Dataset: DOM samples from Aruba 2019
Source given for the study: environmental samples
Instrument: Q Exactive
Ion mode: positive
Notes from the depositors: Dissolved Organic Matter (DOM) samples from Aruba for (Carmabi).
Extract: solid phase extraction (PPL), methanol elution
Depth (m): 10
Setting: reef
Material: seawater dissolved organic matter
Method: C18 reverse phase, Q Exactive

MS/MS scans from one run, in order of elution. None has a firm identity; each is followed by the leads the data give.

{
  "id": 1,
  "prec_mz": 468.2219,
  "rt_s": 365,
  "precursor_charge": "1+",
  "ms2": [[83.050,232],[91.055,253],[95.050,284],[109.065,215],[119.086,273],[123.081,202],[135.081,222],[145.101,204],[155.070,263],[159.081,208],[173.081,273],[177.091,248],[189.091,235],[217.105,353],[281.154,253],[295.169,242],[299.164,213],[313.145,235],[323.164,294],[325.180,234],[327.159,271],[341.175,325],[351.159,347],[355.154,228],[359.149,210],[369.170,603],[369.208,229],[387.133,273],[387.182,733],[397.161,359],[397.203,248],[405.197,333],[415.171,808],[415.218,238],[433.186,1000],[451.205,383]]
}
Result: Likely formula C23H30O9 ([M+NH4]+, ion C23H34NO9+). This scan alone may not settle the call. (p = 0.85).
Fragment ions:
  433.186: C23H29O8+
  387.182: C22H27O6+
  369.170: C22H25O5+
  359.149: C20H23O6+
  355.154: C21H23O5+
  351.159: C22H23O4+
  341.175: C21H25O4+
  327.159: C20H23O4+
  325.180: C21H25O3+
  323.164: C21H23O3+
  299.164: C19H23O3+
  295.169: C20H23O2+
  189.091: C12H13O2+
  177.091: C11H13O2+
  173.081: C8H13O4+
  159.081: C11H11O+
  155.070: C8H11O3+
  145.101: C11H13+
  135.081: C9H11O+
  123.081: C8H11O+
  119.086: C9H11+
  109.065: C7H9O+
  95.050: C6H7O+
  91.055: C7H7+
  83.050: C5H7O+

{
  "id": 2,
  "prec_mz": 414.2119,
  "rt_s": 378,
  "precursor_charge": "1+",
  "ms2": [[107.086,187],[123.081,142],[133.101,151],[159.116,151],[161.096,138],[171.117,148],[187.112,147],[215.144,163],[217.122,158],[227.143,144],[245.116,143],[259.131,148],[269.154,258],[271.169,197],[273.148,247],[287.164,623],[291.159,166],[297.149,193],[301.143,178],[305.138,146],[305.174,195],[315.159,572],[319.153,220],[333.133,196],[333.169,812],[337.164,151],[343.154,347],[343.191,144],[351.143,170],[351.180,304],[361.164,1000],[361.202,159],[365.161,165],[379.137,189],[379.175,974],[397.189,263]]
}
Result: Likely formula C20H28O8 ([M+NH4]+, ion C20H32NO8+). (p = 0.96).
Fragment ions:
  379.175: C20H27O7+
  365.161: C19H25O7+
  351.180: C19H27O6+
  343.154: C20H23O5+
  337.164: C18H25O6+
  333.169: C19H25O5+
  333.133: C18H21O6+
  315.159: C19H23O4+
  305.174: C18H25O4+
  305.138: C17H21O5+
  301.143: C18H21O4+
  297.149: C19H21O3+
  291.159: C17H23O4+
  287.164: C18H23O3+
  273.148: C17H21O3+
  271.169: C18H23O2+
  269.154: C18H21O2+
  227.143: C16H19O+
  215.144: C15H19O+
  187.112: C13H15O+
  171.117: C13H15+
  161.096: C11H13O+
  159.116: C12H15+
  133.101: C10H13+
  123.081: C8H11O+
  107.086: C8H11+

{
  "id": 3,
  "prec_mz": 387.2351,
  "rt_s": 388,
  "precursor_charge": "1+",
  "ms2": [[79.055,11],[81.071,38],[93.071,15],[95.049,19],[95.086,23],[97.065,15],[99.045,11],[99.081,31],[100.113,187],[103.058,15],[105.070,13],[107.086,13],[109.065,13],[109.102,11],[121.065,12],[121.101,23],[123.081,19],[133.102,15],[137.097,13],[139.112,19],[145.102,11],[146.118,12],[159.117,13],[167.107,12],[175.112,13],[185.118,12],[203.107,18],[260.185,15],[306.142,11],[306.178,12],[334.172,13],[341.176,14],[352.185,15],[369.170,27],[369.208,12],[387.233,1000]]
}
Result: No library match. No formula scored well. By mass alone: 167.107 C10H15O2+, 159.117 C12H15+, 146.118 C7H16NO2+, 145.102 C11H13+, 139.112 C9H15O+, 137.097 C9H13O+, 133.102 C10H13+, 123.081 C8H11O+, 121.101 C9H13+, 121.065 C8H9O+, 109.065 C7H9O+, 107.086 C8H11+, 105.070 C8H9+, 100.113 C6H14N+, 99.081 C6H11O+, 99.045 C5H7O2+, 97.065 C6H9O+, 95.086 C7H11+, 95.049 C6H7O+, 93.071 C7H9+, 79.055 C6H7+.

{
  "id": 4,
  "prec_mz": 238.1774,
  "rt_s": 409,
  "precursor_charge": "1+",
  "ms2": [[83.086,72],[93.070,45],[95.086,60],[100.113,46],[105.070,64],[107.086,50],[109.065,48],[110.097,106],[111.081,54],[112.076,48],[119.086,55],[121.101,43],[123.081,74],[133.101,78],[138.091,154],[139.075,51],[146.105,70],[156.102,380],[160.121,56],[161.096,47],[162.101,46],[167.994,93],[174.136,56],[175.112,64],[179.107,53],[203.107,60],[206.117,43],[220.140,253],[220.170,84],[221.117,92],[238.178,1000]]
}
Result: The ion is C12H25NNaO2+. This ion alone may not settle the call.

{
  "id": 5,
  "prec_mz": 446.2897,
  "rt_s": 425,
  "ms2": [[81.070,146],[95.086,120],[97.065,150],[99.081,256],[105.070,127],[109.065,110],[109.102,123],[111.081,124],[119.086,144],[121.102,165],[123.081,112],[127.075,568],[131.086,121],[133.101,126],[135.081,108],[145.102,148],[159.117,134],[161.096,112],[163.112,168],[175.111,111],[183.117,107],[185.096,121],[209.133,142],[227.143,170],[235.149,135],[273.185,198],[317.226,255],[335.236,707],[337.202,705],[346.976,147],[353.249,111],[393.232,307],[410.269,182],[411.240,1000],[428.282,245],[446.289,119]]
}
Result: The ion is C26H40NO5+. Class: Steroids and steroid derivatives. (p = 0.98).
Fragment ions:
  446.289: C26H40NO5+ (precursor)
  410.269: C26H36NO3+
  353.249: C24H33O2+
  337.202: C19H29O5+
  273.185: C18H25O2+
  235.149: C18H19+
  227.143: C16H19O+
  209.133: C16H17+
  185.096: C13H13O+
  183.117: C14H15+
  163.112: C11H15O+
  161.096: C11H13O+
  159.117: C12H15+
  145.102: C11H13+
  135.081: C9H11O+
  133.101: C10H13+
  131.086: C10H11+
  127.075: C7H11O2+
  123.081: C8H11O+
  121.102: C9H13+
  119.086: C9H11+
  111.081: C7H11O+
  109.102: C8H13+
  109.065: C7H9O+
  105.070: C8H9+
  99.081: C6H11O+
  97.065: C6H9O+
  95.086: C7H11+
  81.070: C6H9+

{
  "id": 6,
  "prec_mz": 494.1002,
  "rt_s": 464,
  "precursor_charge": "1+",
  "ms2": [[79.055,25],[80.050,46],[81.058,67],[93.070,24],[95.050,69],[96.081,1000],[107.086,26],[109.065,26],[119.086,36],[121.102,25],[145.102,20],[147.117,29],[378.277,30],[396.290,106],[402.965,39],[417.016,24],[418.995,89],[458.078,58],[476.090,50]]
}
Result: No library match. No formula scored well. By mass alone: 96.081 C6H10N+, 95.050 C6H7O+.

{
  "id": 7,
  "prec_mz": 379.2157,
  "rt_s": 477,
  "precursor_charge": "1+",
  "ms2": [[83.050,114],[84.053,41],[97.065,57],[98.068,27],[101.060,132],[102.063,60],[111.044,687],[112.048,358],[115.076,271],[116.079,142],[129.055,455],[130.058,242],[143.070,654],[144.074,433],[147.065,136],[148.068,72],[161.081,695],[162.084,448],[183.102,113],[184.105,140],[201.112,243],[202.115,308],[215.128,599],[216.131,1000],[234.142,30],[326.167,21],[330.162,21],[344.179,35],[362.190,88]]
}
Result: Likely formula C17H28O8 ([M+NH4]+, ion C17H32NO8+). The selected precursor is its M+1 isotope peak. (p = 0.87)

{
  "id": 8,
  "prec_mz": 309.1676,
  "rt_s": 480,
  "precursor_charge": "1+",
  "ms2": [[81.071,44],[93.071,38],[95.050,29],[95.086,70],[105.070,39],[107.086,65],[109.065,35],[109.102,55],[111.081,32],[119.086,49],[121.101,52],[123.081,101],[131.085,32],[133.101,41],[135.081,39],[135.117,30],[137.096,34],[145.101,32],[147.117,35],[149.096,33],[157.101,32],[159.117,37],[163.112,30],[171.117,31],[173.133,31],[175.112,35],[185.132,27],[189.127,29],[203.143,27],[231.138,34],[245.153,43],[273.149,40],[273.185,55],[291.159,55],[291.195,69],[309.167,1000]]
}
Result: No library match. No formula scored well. Mass differences fit CH2O2 + H2O to 245.153. By mass alone: 173.133 C13H17+, 171.117 C13H15+, 159.117 C12H15+, 157.101 C12H13+, 147.117 C11H15+, 145.101 C11H13+, 137.096 C9H13O+, 135.117 C10H15+, 133.101 C10H13+, 131.085 C10H11+, 123.081 C8H11O+, 121.101 C9H13+, 119.086 C9H11+, 111.081 C7H11O+, 109.102 C8H13+, 109.065 C7H9O+, 107.086 C8H11+, 105.070 C8H9+, 95.086 C7H11+, 95.050 C6H7O+, 93.071 C7H9+.

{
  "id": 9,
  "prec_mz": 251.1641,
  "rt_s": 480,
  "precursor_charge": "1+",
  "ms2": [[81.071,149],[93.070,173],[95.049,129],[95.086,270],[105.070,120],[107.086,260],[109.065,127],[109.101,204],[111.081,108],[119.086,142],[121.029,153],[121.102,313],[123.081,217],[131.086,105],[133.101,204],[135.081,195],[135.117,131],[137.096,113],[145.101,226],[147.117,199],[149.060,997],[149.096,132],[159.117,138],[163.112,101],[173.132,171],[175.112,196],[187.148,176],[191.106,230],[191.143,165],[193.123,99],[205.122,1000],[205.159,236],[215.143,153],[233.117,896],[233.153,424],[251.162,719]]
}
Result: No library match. No formula scored well. Mass differences fit CH2O2 to 205.159, C2H6O to 205.122, C2H4O2 to 191.143, CH2O2 + H2O to 187.148. By mass alone: 173.132 C13H17+, 163.112 C11H15O+, 159.117 C12H15+, 149.096 C10H13O+, 147.117 C11H15+, 145.101 C11H13+, 137.096 C9H13O+, 135.117 C10H15+, 135.081 C9H11O+, 133.101 C10H13+, 131.086 C10H11+, 123.081 C8H11O+, 121.102 C9H13+, 119.086 C9H11+, 111.081 C7H11O+, 109.101 C8H13+, 109.065 C7H9O+, 107.086 C8H11+, 105.070 C8H9+, 95.086 C7H11+, 95.049 C6H7O+, 93.070 C7H9+.

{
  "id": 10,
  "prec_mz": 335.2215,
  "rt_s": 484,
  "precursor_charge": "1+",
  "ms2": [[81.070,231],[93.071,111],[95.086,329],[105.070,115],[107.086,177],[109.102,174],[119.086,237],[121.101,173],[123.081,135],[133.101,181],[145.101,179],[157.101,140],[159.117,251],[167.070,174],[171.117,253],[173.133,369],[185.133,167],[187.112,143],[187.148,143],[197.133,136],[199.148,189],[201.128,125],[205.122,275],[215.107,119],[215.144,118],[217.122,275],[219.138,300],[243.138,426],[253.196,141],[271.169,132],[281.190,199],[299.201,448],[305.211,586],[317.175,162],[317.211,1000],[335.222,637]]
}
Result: Likely formula C20H30O4 ([M+H]+, ion C20H31O4+). (p = 0.83).
Fragment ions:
  335.222: C20H31O4+ (precursor)
  305.211: C19H29O3+
  299.201: C20H27O2+
  281.190: C20H25O+
  271.169: C18H23O2+
  253.196: C19H25+
  219.138: C14H19O2+
  217.122: C14H17O2+
  215.144: C15H19O+
  205.122: C13H17O2+
  201.128: C14H17O+
  199.148: C15H19+
  187.148: C14H19+
  187.112: C13H15O+
  185.133: C14H17+
  173.133: C13H17+
  171.117: C13H15+
  167.070: C9H11O3+
  159.117: C12H15+
  157.101: C12H13+
  145.101: C11H13+
  133.101: C10H13+
  123.081: C8H11O+
  121.101: C9H13+
  119.086: C9H11+
  109.102: C8H13+
  107.086: C8H11+
  105.070: C8H9+
  95.086: C7H11+
  93.071: C7H9+
  81.070: C6H9+

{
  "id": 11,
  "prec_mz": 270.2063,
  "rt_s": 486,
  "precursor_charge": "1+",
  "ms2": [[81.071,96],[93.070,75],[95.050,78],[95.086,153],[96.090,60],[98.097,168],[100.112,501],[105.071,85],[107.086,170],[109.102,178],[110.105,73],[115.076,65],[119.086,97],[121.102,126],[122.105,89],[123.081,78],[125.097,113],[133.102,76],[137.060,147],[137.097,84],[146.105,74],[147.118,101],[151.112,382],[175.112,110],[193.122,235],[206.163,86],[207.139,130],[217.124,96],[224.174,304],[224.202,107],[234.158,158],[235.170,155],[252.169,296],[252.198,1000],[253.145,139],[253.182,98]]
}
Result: The ion is C15H28NO3+. (p = 0.98).
Fragment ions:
  235.170: C15H23O2+
  224.202: C14H26NO+
  193.122: C12H17O2+
  175.112: C12H15O+
  151.112: C10H15O+
  147.118: C11H15+
  137.097: C9H13O+
  137.060: C8H9O2+
  133.102: C10H13+
  125.097: C8H13O+
  123.081: C8H11O+
  121.102: C9H13+
  119.086: C9H11+
  115.076: C6H11O2+
  109.102: C8H13+
  107.086: C8H11+
  105.071: C8H9+
  100.112: C6H14N+
  98.097: C6H12N+
  95.086: C7H11+
  95.050: C6H7O+
  93.070: C7H9+
  81.071: C6H9+

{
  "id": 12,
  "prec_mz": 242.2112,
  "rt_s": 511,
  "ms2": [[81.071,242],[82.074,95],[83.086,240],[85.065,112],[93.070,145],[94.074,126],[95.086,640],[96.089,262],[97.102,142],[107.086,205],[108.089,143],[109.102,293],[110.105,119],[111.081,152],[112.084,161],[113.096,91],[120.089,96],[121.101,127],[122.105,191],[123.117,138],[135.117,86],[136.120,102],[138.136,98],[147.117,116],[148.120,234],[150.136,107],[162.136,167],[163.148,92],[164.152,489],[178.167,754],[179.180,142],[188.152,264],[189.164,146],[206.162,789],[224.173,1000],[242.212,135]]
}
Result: Likely formula C14H24O2 ([M+NH4]+, ion C14H28NO2+). Much of the strong signal is not assigned to this ion.

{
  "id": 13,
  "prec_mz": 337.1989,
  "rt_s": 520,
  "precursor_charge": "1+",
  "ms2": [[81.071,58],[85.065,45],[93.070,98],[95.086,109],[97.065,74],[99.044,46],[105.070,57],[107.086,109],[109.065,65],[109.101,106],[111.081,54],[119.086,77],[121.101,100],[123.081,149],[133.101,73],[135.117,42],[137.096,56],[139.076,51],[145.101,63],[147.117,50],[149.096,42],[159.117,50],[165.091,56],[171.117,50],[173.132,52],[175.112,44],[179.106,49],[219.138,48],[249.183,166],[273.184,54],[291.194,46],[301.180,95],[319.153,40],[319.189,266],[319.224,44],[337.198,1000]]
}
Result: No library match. Ranked ion formulas (unconfirmed): C17H30NaO5+ 0.12. Mass differences fit H2O to 319.189, CH2O2 to 291.194, CH2O2 + H2O to 273.184. By mass alone: 171.117 C13H15+, 159.117 C12H15+, 149.096 C10H13O+, 147.117 C11H15+, 145.101 C11H13+, 139.076 C8H11O2+, 137.096 C9H13O+, 135.117 C10H15+, 133.101 C10H13+, 123.081 C8H11O+, 121.101 C9H13+, 119.086 C9H11+, 111.081 C7H11O+, 109.101 C8H13+, 109.065 C7H9O+, 107.086 C8H11+, 105.070 C8H9+, 99.044 C5H7O2+, 97.065 C6H9O+, 95.086 C7H11+, 93.070 C7H9+, 85.065 C5H9O+.

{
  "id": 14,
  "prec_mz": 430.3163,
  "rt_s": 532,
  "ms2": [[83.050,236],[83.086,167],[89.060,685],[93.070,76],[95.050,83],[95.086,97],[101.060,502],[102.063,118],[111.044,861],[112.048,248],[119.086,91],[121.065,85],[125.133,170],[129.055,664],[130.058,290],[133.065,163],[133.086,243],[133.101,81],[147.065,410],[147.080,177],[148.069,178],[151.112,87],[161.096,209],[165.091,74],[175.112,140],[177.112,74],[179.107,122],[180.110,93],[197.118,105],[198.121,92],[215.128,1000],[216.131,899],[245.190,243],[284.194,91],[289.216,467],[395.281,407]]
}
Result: Tentative composition C23H44NO6+. The call may need more than this one scan. (p = 0.54).
Fragment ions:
  395.281: C23H39O5+
  215.128: C11H19O4+
  197.118: C11H17O3+
  179.107: C11H15O2+
  175.112: C12H15O+
  165.091: C10H13O2+
  161.096: C11H13O+
  151.112: C10H15O+
  147.065: C6H11O4+
  133.101: C10H13+
  133.065: C9H9O+
  129.055: C6H9O3+
  125.133: C9H17+
  121.065: C8H9O+
  119.086: C9H11+
  111.044: C6H7O2+
  101.060: C5H9O2+
  95.086: C7H11+
  95.050: C6H7O+
  93.070: C7H9+
  83.086: C6H11+
  83.050: C5H7O+

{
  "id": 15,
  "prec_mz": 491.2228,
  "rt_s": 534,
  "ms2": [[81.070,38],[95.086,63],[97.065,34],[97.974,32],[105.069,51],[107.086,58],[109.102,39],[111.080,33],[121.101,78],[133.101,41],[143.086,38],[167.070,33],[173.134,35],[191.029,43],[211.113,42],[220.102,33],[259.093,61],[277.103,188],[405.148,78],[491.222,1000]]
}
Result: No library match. No formula scored well. By mass alone: 143.086 C11H11+, 133.101 C10H13+, 121.101 C9H13+, 111.080 C7H11O+, 109.102 C8H13+, 107.086 C8H11+, 97.065 C6H9O+, 95.086 C7H11+, 81.070 C6H9+.

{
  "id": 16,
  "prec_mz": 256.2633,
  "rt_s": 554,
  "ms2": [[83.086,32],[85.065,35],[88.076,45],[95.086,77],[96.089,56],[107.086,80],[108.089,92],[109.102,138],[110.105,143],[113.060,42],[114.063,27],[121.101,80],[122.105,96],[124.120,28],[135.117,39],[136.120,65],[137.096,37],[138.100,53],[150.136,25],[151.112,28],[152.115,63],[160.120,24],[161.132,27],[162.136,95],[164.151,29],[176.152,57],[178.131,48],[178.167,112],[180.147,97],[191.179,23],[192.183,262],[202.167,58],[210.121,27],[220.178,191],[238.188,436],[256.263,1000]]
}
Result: Tentative composition C16H34NO+. This ion alone may not settle the call. Much of the strong signal is not assigned to this ion.
